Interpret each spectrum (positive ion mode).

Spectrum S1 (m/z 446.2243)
<p m="86.095" h="100"/> "C5H12N+"; <p m="228.048" h="72"/> "C7H8N4O5+•"; <p m="157.134" h="67"/> "C8H17N2O+"; <p m="152.056" h="51"/>; <p m="185.055" h="49"/> "C7H9N2O4+"; <p m="245.078" h="47"/> "C9H13N2O6+"; <p m="185.127" h="39"/> "C9H17N2O2+"; <p m="87.054" h="31"/>; <p m="203.066" h="29"/> "C7H11N2O5+"; <p m="97.027" h="21"/> "C3H3N3O+•"; <p m="226.084" h="20"/>; <p m="191.066" h="17"/> "C6H11N2O5+"; <p m="155.085" h="16"/> "C12H11+"; <p m="262.106" h="16"/>
Call: Likely formula C18H31N5O8 ([M+H]+, ion C18H32N5O8+). This scan alone may not settle the call. (p = 0.85). Elutes at 1.2 min.

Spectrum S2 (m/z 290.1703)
<p m="86.096" h="100"/> "C5H12N+"; <p m="143.119" h="32"/>; <p m="136.073" h="22"/>; <p m="175.120" h="19"/>; <p m="84.079" h="18"/>; <p m="84.044" h="17"/> "C4H6NO+"; <p m="115.089" h="17"/>; <p m="185.162" h="13"/>; <p m="173.133" h="12"/>; <p m="110.070" h="12"/>; <p m="156.080" h="11"/> "C11H10N+"; <p m="116.071" h="11"/> "C5H10NO2+"; <p m="130.070" h="10"/>; <p m="176.119" h="10"/>
Call: Ion formula probably C12H24N3O5+. Another ion of the same compound would help confirm this. (p = 0.61). Elutes at 1.3 min.

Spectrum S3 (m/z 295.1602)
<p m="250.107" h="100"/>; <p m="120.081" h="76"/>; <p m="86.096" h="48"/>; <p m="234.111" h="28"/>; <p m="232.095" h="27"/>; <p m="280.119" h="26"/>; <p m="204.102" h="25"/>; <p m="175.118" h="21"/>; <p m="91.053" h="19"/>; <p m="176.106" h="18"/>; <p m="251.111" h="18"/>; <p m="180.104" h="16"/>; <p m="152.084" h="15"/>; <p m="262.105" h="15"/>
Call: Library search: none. Formula: undetermined. By mass alone: 120.081 C8H10N+, 91.053 C7H7+, 86.096 C5H12N+. Often a marker: 120.081 (phenylalanine immonium), 91.053 (benzyl or tropylium), 86.096 (leucine or isoleucine immonium); isomers are possible. Elutes at 1.4 min.

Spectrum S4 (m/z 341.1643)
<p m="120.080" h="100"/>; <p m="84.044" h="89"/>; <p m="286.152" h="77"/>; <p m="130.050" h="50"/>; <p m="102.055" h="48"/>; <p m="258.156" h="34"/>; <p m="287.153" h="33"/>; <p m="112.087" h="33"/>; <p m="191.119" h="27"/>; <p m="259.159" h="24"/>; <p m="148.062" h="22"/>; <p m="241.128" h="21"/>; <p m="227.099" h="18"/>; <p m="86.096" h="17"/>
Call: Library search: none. Formula: undetermined. By mass alone: 130.050 C5H8NO3+, 120.080 C8H10N+, 102.055 C4H8NO2+, 86.096 C5H12N+, 84.044 C4H6NO+. Often a marker: 120.080 (phenylalanine immonium), 86.096 (leucine or isoleucine immonium), 84.044 (glutamate or glutamine fragment); isomers are possible. Elutes at 1.4 min.

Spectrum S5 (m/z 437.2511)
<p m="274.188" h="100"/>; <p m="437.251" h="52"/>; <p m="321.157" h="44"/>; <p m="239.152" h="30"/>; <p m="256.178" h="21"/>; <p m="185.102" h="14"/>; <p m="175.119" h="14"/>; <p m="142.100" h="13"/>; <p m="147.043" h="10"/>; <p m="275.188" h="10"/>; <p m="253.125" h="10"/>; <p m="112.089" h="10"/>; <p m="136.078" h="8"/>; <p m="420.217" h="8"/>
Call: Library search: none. Formula: undetermined. Elutes at 1.4 min.

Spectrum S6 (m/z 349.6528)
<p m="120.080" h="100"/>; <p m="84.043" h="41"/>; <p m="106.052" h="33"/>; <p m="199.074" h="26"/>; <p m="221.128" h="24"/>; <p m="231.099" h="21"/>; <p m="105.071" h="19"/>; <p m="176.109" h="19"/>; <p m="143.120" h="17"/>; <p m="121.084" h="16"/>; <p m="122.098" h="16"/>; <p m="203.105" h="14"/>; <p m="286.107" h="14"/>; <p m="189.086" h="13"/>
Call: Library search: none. Formula: undetermined. By mass alone: 120.080 C8H10N+, 84.043 C4H6NO+. Often a marker: 120.080 (phenylalanine immonium), 84.043 (glutamate or glutamine fragment); isomers are possible. Elutes at 1.5 min.

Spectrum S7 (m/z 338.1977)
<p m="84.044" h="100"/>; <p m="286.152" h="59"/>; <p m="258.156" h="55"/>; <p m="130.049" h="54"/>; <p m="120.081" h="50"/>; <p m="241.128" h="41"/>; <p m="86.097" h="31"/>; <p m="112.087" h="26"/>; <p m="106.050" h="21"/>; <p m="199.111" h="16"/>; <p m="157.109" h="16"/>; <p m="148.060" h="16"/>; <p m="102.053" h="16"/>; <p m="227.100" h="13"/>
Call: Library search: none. Formula: undetermined. By mass alone: 130.049 C5H8NO3+, 120.081 C8H10N+, 106.050 C3H8NO3+, 86.097 C5H12N+, 84.044 C4H6NO+. Often a marker: 120.081 (phenylalanine immonium), 86.097 (leucine or isoleucine immonium), 84.044 (glutamate or glutamine fragment); isomers are possible. Elutes at 1.5 min.

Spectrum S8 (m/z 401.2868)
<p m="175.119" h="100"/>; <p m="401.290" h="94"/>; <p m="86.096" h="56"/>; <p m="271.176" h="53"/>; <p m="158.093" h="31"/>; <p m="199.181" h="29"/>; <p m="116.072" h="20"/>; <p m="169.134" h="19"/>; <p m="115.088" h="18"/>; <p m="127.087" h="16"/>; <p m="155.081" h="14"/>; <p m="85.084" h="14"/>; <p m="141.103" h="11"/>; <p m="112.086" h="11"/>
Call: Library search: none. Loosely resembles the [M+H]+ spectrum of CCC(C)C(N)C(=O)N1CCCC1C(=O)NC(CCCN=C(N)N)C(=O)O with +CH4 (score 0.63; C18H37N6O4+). Formula: undetermined. By mass alone: 127.087 C6H11N2O+, 112.086 C5H10N3+, 86.096 C5H12N+. Often a marker: 86.096 (leucine or isoleucine immonium); isomers are possible. Elutes at 1.5 min.

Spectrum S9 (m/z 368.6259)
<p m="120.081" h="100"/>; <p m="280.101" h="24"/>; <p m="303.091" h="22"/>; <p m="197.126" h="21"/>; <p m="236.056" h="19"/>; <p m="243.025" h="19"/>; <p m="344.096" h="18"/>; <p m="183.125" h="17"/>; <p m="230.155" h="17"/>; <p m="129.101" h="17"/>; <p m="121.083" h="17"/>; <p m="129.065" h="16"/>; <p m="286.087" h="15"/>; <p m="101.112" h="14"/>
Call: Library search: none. Formula: undetermined. By mass alone: 129.065 C5H9N2O2+, 120.081 C8H10N+. Often a marker: 120.081 (phenylalanine immonium); isomers are possible. Elutes at 1.6 min.

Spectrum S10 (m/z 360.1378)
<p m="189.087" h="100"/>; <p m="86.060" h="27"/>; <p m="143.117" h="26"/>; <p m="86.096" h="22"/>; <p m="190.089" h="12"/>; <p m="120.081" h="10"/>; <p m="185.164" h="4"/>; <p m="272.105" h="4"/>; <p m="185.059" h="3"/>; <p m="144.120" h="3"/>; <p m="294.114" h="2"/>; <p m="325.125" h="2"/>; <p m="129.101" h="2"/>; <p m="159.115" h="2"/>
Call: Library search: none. Formula: undetermined. By mass alone: 120.081 C8H10N+, 86.096 C5H12N+, 86.060 C4H8NO+. Often a marker: 86.096 (leucine or isoleucine immonium); isomers are possible. Elutes at 1.6 min.

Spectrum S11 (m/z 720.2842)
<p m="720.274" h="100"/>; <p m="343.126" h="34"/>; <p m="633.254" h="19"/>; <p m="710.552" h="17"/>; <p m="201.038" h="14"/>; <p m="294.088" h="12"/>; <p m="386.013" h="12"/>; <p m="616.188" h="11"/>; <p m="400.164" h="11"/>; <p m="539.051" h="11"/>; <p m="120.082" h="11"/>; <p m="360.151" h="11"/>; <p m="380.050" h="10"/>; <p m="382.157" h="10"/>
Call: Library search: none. Formula: undetermined. Elutes at 1.6 min.

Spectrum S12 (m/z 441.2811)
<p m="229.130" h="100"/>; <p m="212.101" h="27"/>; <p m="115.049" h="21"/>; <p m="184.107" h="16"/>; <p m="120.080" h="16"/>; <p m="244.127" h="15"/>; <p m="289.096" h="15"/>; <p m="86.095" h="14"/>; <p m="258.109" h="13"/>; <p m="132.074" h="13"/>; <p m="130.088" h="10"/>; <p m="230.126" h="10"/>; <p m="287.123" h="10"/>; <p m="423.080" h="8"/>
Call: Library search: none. Formula: undetermined. By mass alone: 120.080 C8H10N+. Often a marker: 120.080 (phenylalanine immonium); isomers are possible. Elutes at 1.7 min.

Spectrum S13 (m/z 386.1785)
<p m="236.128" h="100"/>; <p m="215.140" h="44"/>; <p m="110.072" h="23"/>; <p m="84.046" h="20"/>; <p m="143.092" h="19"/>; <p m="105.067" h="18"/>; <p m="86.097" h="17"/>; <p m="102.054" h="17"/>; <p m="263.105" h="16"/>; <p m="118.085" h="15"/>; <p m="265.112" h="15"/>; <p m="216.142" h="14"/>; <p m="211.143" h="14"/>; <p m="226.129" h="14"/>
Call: Ion formula probably C18H28NO8+. This scan alone may not settle the call. Elutes at 1.8 min.

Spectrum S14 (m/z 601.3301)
<p m="86.096" h="100"/> "C5H12N+"; <p m="199.179" h="78"/> "C11H23N2O+"; <p m="261.119" h="73"/>; <p m="358.138" h="59"/> "C15H22N2O8+•"; <p m="341.117" h="45"/>; <p m="341.214" h="45"/> "C11H29N6O6+"; <p m="375.162" h="43"/> "C13H23N6O7+"; <p m="230.078" h="37"/> "C9H8N7O+"; <p m="244.091" h="34"/>; <p m="147.075" h="31"/> "C5H11N2O3+"; <p m="229.099" h="28"/>; <p m="343.158" h="27"/>; <p m="200.184" h="24"/>; <p m="227.067" h="24"/>
Call: Ion formula probably C25H45N8O9+. (p = 0.52). Elutes at 1.8 min.
Chance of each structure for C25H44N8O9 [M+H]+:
- CC(C)CC(N)C(=O)NCC(=O)NCC(=O)NC(CC(C)C)C(=O)NC(CC(N)=O)C(=O)NC(CCC(N)=O)C(=O)O: 9%
- CCC(C)C(N)C(=O)NC(C(=O)NC(CC(N)=O)C(=O)NC(CC(N)=O)C(=O)NC(CCC(N)=O)C(=O)O)C(C)CC (in silico): 5%
- not listed: 86%

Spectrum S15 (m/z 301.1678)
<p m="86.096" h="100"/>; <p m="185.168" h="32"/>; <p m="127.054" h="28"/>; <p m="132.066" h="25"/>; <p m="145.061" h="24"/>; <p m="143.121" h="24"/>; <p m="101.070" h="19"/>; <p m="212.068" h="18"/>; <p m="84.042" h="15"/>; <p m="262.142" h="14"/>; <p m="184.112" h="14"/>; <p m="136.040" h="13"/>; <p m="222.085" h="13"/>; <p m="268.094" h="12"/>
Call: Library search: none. Formula: undetermined. By mass alone: 127.054 C10H7+, 101.070 C4H9N2O+, 86.096 C5H12N+. Often a marker: 86.096 (leucine or isoleucine immonium); isomers are possible. Elutes at 1.8 min.

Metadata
Source given for the study: multiple bacteria species
Acquired on: maXis
Study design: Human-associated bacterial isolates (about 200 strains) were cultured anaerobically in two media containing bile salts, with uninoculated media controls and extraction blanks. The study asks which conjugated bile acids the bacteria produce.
Medium: fecal culture medium with bile salts
Method: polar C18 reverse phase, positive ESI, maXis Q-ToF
Strain: Clostridium sp. 7_2_43FAA
Time: 72 h anaerobic incubation
Material: bacterial culture
Extract: methanol
Title: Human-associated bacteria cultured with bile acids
